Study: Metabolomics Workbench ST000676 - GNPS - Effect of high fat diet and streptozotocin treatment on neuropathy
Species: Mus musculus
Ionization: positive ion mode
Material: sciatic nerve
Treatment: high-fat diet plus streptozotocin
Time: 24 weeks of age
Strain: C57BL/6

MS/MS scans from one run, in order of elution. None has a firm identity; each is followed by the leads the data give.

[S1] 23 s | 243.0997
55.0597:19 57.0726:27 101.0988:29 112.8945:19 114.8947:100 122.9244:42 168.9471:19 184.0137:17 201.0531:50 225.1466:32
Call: Mass differences fit C3H6 to 201.0531.

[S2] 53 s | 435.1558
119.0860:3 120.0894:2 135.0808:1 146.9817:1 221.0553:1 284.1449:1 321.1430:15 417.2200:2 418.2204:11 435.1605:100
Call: By mass alone: 135.0808 C9H11O+, 119.0860 C9H11+.

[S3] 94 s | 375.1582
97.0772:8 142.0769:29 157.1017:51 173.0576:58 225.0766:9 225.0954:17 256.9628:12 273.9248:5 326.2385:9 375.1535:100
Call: By mass alone: 157.1017 C12H13+.

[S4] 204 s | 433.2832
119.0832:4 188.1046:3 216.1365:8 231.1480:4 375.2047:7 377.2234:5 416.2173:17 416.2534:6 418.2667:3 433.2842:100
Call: Mass differences fit C4H8 to 377.2234. Ion formula probably C28H37N2O2+.

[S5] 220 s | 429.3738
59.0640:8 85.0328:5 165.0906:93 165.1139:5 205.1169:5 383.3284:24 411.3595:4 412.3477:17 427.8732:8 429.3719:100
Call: Ion formula probably C29H49O2+.
Candidates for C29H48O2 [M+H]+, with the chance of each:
- Cc1c(C)c2c(c(C)c1O)CCC(C)(C=CCC(C)CCCC(C)CCCC(C)C)O2 26%
- C=C(C)C(CCC(C)CCCC(C)C)CCC1(C)CCc2c(C)c(O)c(C)c(C)c2O1 3%
- Cc1c(C)c2c(c(C)c1O)CCC(C)(CCCC(C)CCCC(C)CCC1CC1C)O2 3%
- other 68%

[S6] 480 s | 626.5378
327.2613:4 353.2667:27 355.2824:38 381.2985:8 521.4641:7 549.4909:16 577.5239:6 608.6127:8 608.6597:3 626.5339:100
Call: Ion formula probably C37H72NO6+.

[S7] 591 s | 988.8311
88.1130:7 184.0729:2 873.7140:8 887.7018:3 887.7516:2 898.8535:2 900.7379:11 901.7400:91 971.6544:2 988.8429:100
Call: Ion formula probably C64H110NO6+.

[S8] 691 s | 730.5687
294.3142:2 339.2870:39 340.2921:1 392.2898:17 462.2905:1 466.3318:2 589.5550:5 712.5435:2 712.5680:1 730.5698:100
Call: Mass differences fit C2H8NO4P to 589.5550. The ion is C41H81NO7P+.
